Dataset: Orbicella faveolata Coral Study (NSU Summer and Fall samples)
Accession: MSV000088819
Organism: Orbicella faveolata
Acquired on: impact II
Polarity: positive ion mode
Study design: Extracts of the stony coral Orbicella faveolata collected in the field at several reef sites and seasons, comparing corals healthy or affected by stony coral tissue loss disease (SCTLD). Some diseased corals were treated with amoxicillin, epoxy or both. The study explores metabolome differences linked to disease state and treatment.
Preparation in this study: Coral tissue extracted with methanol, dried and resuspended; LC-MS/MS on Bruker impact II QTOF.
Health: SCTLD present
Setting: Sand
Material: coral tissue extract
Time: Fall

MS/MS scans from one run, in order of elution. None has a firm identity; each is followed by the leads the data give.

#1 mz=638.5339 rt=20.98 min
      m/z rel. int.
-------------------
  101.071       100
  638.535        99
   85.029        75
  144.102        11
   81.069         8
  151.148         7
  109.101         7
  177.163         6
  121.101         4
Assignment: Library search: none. Formula: undetermined. Small ions: 151.148 C11H19+, 144.102 C7H14NO2+, 109.101 C8H13+, 101.071 C4H9N2O+, 85.029 C4H5O2+, 81.069 C6H9+.

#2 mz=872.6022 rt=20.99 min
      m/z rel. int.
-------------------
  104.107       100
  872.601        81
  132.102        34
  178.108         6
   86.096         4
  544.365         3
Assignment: Ion formula probably C54H82NO8+.
Peak formulas, by exact mass: 86.096 C5H12N+; 104.107 C5H14NO+; 132.102 C6H14NO2+; 178.108 C7H16NO4+; 872.601 C54H82NO8+ precursor

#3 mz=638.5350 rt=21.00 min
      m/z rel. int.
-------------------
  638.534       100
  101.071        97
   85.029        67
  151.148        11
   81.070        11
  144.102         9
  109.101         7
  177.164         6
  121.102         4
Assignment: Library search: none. Formula: undetermined. Small ions: 151.148 C11H19+, 109.101 C8H13+, 101.071 C4H9N2O+, 85.029 C4H5O2+, 81.070 C6H9+.

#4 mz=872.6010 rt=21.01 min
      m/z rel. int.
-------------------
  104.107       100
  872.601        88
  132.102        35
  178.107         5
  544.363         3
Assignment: Ion formula probably C54H82NO8+.
Peak formulas, by exact mass: 104.107 C5H14NO+; 132.102 C6H14NO2+; 178.107 C7H16NO4+; 872.601 C54H82NO8+ precursor

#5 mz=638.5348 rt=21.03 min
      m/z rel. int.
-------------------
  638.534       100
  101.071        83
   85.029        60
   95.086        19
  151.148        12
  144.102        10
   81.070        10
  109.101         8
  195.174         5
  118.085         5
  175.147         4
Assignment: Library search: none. Formula: undetermined. Small ions: 151.148 C11H19+, 144.102 C7H14NO2+, 118.085 C5H12NO2+, 109.101 C8H13+, 101.071 C4H9N2O+, 95.086 C7H11+, 85.029 C4H5O2+, 81.070 C6H9+.

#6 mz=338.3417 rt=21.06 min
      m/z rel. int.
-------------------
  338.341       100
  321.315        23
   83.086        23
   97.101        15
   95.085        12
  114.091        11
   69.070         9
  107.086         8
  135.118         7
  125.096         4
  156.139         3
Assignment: Ion C22H44NO+, likely [M+H]+ of C22H43NO; structure open.
Peak formulas, by exact mass: 69.070 C5H9+; 83.086 C6H11+; 95.085 C7H11+; 97.101 C7H13+; 107.086 C8H11+; 114.091 C6H12NO+; 125.096 C8H13O+; 135.118 C10H15+; 156.139 C9H18NO+; 321.315 C22H41O+ (loss of NH3); 338.341 C22H44NO+ precursor

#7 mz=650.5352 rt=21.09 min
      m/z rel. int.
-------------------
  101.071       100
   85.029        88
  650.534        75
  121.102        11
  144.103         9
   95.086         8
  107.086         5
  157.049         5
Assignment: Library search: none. Formula: undetermined. Small ions: 144.103 C7H14NO2+, 121.102 C9H13+, 107.086 C8H11+, 101.071 C4H9N2O+, 95.086 C7H11+, 85.029 C4H5O2+.

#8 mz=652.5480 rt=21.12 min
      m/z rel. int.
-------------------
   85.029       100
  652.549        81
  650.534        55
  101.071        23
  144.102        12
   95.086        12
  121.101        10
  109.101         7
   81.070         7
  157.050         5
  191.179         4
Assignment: Ion C39H74NO6+, likely [M]+ of C39H74NO6; structure open.
Peak formulas, by exact mass: 81.070 C6H9+; 85.029 C4H5O2+; 95.086 C7H11+; 109.101 C8H13+; 121.101 C9H13+; 144.102 C7H14NO2+; 157.050 C7H9O4+; 191.179 C14H23+; 652.549 C39H74NO6+ precursor

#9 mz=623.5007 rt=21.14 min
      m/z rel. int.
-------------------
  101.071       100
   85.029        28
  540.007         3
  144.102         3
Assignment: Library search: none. Tentative formulas, best first: C36H67N2O6+, score 0.16. Small ions: 101.071 C4H9N2O+, 85.029 C4H5O2+.

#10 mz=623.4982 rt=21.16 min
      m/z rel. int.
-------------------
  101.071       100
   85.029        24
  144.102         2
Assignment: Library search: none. Tentative formulas, best first: C36H67N2O6+, score 0.36. Small ions: 101.071 C4H9N2O+, 85.029 C4H5O2+.

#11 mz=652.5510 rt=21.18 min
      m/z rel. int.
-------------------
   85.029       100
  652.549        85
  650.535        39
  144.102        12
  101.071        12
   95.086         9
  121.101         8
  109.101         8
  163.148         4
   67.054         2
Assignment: Ion C39H74NO6+, likely [M]+ of C39H74NO6; structure open.
Peak formulas, by exact mass: 85.029 C4H5O2+; 95.086 C7H11+; 109.101 C8H13+; 121.101 C9H13+; 144.102 C7H14NO2+; 652.549 C39H74NO6+ precursor

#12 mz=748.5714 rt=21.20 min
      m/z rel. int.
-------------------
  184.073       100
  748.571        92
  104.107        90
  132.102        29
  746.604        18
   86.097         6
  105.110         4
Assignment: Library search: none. Formula: undetermined. Small ions: 132.102 C6H14NO2+, 104.107 C5H14NO+, 86.097 C5H12N+. Commonly read as 104.107 (choline), though other structures fit.

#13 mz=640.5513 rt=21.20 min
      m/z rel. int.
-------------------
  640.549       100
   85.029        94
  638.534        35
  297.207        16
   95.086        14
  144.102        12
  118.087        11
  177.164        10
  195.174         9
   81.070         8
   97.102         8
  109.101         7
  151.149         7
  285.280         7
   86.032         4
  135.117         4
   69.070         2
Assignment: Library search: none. Tentative formulas, best first: C38H74NO6+, score 0.87. Under C38H74NO6+: main product ions: 297.207 C17H29O4+, 285.280 C18H37O2+, 195.174 C13H23O+, 177.164 C13H21+, 151.149 C11H19+, 109.101 C8H13+, 97.102 C7H13+, 95.086 C7H11+, 85.029 C4H5O2+, 81.070 C6H9+.

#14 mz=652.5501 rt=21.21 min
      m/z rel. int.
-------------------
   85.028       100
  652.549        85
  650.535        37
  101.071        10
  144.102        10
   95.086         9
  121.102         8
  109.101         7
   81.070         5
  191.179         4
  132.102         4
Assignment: Ion C39H74NO6+, likely [M]+ of C39H74NO6; structure open.
Peak formulas, by exact mass: 81.070 C6H9+; 85.028 C4H5O2+; 95.086 C7H11+; 109.101 C8H13+; 121.102 C9H13+; 144.102 C7H14NO2+; 191.179 C14H23+; 652.549 C39H74NO6+ precursor

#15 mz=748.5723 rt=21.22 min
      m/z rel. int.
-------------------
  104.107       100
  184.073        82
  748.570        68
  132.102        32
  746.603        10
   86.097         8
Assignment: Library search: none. Formula: undetermined. Small ions: 104.107 C5H14NO+, 86.097 C5H12N+. Commonly read as 104.107 (choline), though other structures fit.

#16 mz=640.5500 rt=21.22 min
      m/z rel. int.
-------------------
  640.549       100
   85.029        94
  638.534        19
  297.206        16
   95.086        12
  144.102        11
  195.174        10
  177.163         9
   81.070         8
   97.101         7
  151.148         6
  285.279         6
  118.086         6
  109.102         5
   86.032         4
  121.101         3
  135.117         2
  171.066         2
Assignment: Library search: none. Tentative formulas, best first: C38H74NO6+, score 0.86. Under C38H74NO6+: peaks explained: 297.206 C17H29O4+, 285.279 C18H37O2+, 195.174 C13H23O+, 177.163 C13H21+, 151.148 C11H19+, 109.102 C8H13+, 97.101 C7H13+, 95.086 C7H11+, 85.029 C4H5O2+, 81.070 C6H9+.
